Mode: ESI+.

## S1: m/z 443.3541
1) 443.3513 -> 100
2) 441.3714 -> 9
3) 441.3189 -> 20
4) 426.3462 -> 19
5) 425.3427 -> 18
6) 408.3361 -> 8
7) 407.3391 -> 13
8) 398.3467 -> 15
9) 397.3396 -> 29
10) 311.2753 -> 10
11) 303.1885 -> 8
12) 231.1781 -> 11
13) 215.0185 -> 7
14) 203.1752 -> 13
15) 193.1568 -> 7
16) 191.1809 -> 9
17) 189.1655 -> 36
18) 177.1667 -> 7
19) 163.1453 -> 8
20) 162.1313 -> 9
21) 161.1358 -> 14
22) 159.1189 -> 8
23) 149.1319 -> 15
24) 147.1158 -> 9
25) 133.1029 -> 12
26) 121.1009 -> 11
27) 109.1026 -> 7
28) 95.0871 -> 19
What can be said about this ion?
Mass differences fit H2O to 425.3427. Low-mass fragments fit 149.1319 C11H17+, 121.1009 C9H13+. Retention time: 436 s.

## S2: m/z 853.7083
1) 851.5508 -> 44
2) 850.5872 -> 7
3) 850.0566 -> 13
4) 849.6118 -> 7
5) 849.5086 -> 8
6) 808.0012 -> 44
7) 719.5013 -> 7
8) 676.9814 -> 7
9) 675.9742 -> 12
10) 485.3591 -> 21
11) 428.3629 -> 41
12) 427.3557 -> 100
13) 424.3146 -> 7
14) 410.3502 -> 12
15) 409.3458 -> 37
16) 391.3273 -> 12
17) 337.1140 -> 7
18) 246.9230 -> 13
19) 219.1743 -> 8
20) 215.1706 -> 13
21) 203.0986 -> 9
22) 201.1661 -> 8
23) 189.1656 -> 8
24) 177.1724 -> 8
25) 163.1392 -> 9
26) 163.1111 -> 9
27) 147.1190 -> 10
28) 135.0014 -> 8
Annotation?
The ion is C58H93O4+. A better scan would help confirm this. Retention time: 443 s.

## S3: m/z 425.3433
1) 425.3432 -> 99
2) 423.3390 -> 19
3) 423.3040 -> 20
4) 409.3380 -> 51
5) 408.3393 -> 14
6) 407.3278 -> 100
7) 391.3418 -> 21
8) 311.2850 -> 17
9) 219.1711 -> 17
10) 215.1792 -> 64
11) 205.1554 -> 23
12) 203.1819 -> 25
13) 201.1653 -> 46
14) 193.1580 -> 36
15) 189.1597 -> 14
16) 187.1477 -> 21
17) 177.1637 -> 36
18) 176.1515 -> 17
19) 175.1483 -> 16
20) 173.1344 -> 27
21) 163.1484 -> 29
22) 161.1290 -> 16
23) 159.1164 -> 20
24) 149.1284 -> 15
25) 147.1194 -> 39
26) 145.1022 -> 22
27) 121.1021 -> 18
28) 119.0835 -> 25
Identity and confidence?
Low-mass fragments fit 163.1484 C12H19+, 159.1164 C12H15+, 149.1284 C6H17N2O2+. Retention time: 456 s.

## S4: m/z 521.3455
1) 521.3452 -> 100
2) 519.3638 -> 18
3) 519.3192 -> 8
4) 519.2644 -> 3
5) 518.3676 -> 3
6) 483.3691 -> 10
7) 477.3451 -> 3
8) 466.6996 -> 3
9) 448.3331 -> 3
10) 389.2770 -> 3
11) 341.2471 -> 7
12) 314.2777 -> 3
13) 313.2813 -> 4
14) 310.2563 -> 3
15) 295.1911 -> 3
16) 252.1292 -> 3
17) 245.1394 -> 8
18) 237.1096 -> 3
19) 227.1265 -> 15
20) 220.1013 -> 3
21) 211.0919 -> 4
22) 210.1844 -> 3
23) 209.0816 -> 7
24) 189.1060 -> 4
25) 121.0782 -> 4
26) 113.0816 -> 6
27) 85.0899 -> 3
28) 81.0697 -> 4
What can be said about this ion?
Low-mass fragments fit 113.0816 C4H9N4+, 81.0697 C6H9+. Retention time: 462 s.

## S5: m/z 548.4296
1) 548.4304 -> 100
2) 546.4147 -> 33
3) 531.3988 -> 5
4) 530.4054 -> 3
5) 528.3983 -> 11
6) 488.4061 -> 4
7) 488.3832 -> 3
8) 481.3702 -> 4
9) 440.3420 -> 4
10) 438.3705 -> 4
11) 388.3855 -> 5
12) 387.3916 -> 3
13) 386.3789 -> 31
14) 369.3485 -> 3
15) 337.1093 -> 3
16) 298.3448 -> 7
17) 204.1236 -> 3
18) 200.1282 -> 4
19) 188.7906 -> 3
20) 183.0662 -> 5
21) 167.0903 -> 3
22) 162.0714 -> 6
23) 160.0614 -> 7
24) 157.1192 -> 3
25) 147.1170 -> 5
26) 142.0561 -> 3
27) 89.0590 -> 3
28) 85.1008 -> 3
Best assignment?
Ion formula probably C33H58NO5+. A better scan would help confirm this. Retention time: 485 s.

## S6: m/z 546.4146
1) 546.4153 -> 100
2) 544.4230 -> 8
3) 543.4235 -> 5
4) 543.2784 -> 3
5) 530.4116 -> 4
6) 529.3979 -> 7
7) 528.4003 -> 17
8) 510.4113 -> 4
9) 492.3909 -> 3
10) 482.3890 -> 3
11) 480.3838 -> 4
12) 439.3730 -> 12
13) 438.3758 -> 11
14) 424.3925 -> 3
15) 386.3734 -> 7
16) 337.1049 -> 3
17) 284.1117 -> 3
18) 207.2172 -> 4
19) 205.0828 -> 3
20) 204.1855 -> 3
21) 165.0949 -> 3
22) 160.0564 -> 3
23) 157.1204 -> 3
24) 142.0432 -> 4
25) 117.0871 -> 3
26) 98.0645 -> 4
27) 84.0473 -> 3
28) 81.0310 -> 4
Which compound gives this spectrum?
Ion formula probably C33H56NO5+. A better scan would help confirm this. Retention time: 489 s.

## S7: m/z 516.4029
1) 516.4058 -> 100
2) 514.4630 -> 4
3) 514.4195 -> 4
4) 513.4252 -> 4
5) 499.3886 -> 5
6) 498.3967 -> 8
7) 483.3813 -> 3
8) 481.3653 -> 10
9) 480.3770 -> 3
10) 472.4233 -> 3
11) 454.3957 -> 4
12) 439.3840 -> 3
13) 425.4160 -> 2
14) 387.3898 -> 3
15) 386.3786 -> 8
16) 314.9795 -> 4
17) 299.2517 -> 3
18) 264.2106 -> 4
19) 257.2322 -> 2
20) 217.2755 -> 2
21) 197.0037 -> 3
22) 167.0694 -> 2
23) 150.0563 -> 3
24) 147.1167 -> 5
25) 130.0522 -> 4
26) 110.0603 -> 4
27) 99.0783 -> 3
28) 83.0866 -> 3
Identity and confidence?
Mass differences fit H2O + NH3 to 481.3653. Low-mass fragments fit 147.1167 C11H15+, 110.0603 C6H8NO+. Retention time: 509 s.

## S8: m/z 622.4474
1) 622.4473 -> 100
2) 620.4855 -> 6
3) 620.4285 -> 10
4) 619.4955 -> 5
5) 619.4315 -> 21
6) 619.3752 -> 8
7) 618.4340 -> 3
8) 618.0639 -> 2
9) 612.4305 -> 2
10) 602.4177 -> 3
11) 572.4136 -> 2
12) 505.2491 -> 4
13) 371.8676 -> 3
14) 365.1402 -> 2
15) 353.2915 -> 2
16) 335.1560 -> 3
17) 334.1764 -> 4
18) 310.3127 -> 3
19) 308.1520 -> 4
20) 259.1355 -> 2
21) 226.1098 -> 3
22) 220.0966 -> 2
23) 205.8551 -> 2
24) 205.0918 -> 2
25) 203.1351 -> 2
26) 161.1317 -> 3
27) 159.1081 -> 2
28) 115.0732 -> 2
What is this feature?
Low-mass fragments fit 161.1317 C12H17+. Retention time: 510 s.

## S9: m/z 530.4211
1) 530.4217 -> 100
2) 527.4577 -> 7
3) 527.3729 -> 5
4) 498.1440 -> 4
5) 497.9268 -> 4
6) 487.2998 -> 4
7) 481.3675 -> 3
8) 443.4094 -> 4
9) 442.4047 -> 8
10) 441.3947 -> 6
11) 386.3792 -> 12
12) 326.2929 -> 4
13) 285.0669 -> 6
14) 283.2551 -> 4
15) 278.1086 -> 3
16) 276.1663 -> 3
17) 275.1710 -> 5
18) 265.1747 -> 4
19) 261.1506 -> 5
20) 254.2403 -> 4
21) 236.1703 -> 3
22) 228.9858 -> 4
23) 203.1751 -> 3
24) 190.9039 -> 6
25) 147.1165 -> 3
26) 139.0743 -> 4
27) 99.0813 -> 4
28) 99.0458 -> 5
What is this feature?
Ion formula probably C33H56NO4+. Retention time: 519 s.

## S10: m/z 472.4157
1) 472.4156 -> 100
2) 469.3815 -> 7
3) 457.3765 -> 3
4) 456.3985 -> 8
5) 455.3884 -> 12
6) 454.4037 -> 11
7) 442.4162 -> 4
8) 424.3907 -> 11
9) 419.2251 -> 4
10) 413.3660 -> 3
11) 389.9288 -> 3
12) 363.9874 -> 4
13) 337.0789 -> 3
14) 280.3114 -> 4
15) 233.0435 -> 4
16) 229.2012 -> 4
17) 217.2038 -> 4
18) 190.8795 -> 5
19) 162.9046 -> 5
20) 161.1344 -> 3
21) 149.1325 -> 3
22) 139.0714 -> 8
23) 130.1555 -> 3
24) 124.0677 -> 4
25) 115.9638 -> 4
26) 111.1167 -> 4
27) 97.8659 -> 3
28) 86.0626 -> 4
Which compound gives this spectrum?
Ion formula probably C31H54NO2+. Retention time: 546 s.

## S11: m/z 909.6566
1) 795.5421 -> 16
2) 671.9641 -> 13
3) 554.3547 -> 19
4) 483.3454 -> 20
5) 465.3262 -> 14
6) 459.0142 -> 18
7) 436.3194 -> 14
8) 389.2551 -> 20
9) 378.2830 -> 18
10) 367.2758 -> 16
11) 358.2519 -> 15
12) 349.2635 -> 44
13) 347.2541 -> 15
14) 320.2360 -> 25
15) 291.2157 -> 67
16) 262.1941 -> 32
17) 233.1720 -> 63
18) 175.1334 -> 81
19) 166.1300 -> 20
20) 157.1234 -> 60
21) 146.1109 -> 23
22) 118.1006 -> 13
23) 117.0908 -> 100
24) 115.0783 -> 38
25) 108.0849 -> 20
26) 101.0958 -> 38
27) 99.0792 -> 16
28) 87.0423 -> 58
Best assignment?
Low-mass fragments fit 117.0908 C6H13O2+, 101.0958 C6H13O+. Retention time: 576 s.

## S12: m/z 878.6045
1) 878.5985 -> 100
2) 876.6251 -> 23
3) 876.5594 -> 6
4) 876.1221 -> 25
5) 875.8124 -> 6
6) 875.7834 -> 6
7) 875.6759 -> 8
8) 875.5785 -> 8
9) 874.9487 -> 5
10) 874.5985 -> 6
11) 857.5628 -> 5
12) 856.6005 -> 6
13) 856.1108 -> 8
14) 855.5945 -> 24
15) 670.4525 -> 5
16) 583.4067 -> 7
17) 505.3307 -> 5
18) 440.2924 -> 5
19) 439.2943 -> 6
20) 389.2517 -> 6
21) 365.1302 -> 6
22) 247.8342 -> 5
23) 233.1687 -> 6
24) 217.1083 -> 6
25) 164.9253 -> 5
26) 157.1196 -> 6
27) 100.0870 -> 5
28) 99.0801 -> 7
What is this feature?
Low-mass fragments fit 100.0870 C4H10N3+, 99.0801 C6H11O+. Retention time: 598 s.

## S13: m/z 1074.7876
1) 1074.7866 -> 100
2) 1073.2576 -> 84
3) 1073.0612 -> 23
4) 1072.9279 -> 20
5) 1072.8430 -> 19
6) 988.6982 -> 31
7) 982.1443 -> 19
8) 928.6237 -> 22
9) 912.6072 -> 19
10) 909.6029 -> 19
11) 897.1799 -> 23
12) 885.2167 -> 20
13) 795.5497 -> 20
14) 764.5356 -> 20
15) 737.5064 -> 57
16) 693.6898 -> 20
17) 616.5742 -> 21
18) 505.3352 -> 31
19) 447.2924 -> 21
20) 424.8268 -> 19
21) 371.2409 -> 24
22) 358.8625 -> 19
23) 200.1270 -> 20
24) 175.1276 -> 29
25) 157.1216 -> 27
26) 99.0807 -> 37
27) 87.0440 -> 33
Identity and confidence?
Low-mass fragments fit 99.0807 C6H11O+, 87.0440 C4H7O2+. Retention time: 651 s.

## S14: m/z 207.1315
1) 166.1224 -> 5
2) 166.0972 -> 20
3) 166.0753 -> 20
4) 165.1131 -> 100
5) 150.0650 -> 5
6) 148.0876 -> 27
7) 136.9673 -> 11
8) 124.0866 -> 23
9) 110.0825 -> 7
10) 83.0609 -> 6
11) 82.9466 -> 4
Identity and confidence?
Low-mass fragments fit 124.0866 C6H10N3+. Retention time: 660 s.

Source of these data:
Organism or sample type: Homo sapiens
MS platform: maXis
Study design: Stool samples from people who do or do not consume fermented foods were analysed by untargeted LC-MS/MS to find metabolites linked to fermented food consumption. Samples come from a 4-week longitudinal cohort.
Material: feces
Data set: Danone fermentation study
Tags: fecal, fermentation, fermented foods
